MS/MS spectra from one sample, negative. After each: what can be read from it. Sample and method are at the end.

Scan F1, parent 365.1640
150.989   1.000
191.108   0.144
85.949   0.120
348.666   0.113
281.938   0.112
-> Formula candidates: C16H29O7S-, score 0.29. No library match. The spectrum may be mixed. RT 3.1 min. Energy setting: 30.

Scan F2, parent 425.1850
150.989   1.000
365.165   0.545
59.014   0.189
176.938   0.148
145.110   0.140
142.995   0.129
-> Losses from the precursor: C2H4O2 to 365.165. No formula scored well. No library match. The spectrum may be mixed. RT 3.1 min. Energy setting: 30.

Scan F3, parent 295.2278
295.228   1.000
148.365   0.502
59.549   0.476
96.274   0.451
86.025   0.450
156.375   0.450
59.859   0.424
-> Best ion formula, uncertain: C18H31O3-. This ion alone may not settle the call. The spectrum may be mixed. RT 3.1 min. Energy setting: 30.

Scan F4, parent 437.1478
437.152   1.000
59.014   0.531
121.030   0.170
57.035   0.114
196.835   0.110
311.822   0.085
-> Formula candidates: C20H26N2O7P-, score 0.19. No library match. The spectrum may be mixed. RT 3.2 min. Energy setting: 30.

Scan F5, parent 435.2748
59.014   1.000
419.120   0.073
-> The ion is C25H39O6-. A better scan would help confirm this. (p = 0.91) The spectrum may be mixed. RT 3.2 min. Energy setting: 30.
Peak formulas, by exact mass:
- 59.014: C2H3O2-

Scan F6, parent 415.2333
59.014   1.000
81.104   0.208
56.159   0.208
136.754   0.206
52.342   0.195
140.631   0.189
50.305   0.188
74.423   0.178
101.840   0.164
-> The ion is C21H35O8-. A better scan would help confirm this. Much of the strong signal is not assigned to this ion. The spectrum may be mixed. RT 3.2 min. Energy setting: 30.

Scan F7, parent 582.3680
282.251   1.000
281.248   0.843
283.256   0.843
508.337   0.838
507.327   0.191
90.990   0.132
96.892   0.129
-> The ion is C28H55NO9P-. The selected precursor is its M+2 isotope peak. RT 3.2 min. Energy setting: 30.

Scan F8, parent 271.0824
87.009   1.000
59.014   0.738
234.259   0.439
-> Best ion formula, uncertain: C12H15O7-. (p = 0.64) The spectrum may be mixed. RT 3.2 min. Energy setting: 30.
Peak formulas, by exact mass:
- 87.009: C3H3O3-
- 59.014: C2H3O2-

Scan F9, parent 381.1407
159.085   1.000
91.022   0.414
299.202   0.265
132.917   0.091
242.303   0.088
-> Formula candidates: C19H26ClN2O2S-, score 0.35. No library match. The spectrum may be mixed. RT 3.3 min. Energy setting: 30.

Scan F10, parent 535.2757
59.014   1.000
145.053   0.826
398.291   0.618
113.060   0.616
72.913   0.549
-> Best ion formula, uncertain: C25H43O12-. This ion alone may not settle the call. RT 3.3 min. Energy setting: 30.

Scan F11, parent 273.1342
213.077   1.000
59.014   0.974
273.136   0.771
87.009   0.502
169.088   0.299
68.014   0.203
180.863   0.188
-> Formula candidates: C13H21O6-, score 0.79. If right, neutral C13H22O6, [M-H]-. Assuming C13H21O6-: assigned ions: 213.077 C10H13O5-, 169.088 C9H13O3-, 87.009 C3H3O3-, 59.014 C2H3O2-. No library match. The spectrum may be mixed. RT 3.4 min. Energy setting: 30.

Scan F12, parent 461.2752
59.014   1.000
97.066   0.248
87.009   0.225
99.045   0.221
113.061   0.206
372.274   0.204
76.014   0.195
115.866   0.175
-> Formula candidates: C23H41O9-, score 0.54. Assuming C23H41O9-: fragment formulas: 113.061 C6H9O2-, 99.045 C5H7O2-, 97.066 C6H9O-, 87.009 C3H3O3-, 59.014 C2H3O2-. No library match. The spectrum may be mixed. RT 3.4 min. Energy setting: 30.

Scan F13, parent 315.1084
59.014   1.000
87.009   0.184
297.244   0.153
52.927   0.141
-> Best ion formula, uncertain: C14H19O8-. This ion alone may not settle the call. (p = 0.68) The spectrum may be mixed. RT 3.4 min. Energy setting: 30.
Peak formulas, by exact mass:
- 87.009: C3H3O3-
- 59.014: C2H3O2-

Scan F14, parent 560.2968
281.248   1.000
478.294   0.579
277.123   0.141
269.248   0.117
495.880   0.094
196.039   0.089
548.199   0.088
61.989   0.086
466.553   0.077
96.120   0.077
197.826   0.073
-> Formula candidates: C29H42N3O8-, score 0.27. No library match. RT 3.5 min. Energy setting: 30.

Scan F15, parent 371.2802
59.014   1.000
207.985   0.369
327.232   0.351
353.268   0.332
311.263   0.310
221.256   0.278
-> Best ion formula, uncertain: C21H39O5-. The spectrum may be mixed. RT 3.5 min. Energy setting: 30.

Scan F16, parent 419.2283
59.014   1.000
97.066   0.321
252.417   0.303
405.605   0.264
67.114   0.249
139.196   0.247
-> Best ion formula, uncertain: C20H35O9-. A better scan would help confirm this. (p = 0.79) The spectrum may be mixed. RT 3.5 min. Energy setting: 30.
Peak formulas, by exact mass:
- 97.066: C6H9O-
- 59.014: C2H3O2-

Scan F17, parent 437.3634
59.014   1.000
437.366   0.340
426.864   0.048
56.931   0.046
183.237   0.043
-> Best ion formula, uncertain: C27H49O4-. (p = 0.64) The spectrum may be mixed. RT 3.5 min. Energy setting: 30.
Peak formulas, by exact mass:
- 437.366: precursor
- 59.014: C2H3O2-

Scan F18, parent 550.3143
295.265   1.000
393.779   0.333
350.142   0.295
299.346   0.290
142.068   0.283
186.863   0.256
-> The ion is C26H49NO9P-. This ion alone may not settle the call. Much of the strong signal is not assigned to this ion. RT 3.5 min. Energy setting: 30.

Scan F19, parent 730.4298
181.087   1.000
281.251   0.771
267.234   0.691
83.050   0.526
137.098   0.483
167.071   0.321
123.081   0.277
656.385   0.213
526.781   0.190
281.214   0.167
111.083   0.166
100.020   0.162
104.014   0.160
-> Best ion formula, uncertain: C37H65NO11P-. (p = 0.64). RT 3.5 min. Energy setting: 30.
Peak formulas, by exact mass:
- 281.214: C20H27N-•
- 181.087: C10H13O3-
- 167.071: C9H11O3-
- 137.098: C9H13O-
- 123.081: C8H11O-
- 83.050: C5H7O-

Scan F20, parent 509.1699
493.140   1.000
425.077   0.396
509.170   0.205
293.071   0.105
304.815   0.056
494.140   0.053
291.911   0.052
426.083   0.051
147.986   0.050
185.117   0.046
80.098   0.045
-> Formula candidates: C22H29N4O8S-, score 0.09. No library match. RT 3.6 min. Energy setting: 30.

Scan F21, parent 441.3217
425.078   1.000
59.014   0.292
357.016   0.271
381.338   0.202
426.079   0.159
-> Best ion formula, uncertain: C25H45O6-. This ion alone may not settle the call. Much of the strong signal is not assigned to this ion. The spectrum may be mixed. RT 3.6 min. Energy setting: 30.

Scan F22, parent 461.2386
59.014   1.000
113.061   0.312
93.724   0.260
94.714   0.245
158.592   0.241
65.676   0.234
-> The ion is C22H37O10-. (p = 0.93). RT 3.6 min. Energy setting: 30.
Peak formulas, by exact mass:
- 113.061: C6H9O2-
- 59.014: C2H3O2-

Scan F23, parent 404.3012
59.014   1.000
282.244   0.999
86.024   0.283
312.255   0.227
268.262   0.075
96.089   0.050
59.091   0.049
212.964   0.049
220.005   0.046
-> Best ion formula, uncertain: C21H42NO6-. A better scan would help confirm this. (p = 0.83). RT 3.6 min. Energy setting: 30.
Peak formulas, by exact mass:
- 312.255: C18H34NO3- (C3H8O3 lost)
- 282.244: C17H32NO2-
- 86.024: C3H4NO2-
- 59.014: C2H3O2-

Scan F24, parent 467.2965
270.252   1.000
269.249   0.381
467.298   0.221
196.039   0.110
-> The ion is C22H45NO7P-. The selected precursor is its M+1 isotope peak. RT 3.6 min. Energy setting: 30.

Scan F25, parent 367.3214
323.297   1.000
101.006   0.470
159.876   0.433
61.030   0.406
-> Best ion formula, uncertain: C23H43O3-. A better scan would help confirm this. The spectrum may be mixed. RT 3.7 min. Energy setting: 30.

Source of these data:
Organism: Caenorhabditis elegans
Instrument: Thermo Orbitrap ID-X Tribrid
Genotype: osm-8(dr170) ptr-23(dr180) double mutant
Time: day 1 adult
Material: whole worms (day 1 adults)
Medium: NGM plates with OP50, 51 mM NaCl
Method: negative mode lipidomics, C18
Run details: sample source: C.Elegans tissue
Data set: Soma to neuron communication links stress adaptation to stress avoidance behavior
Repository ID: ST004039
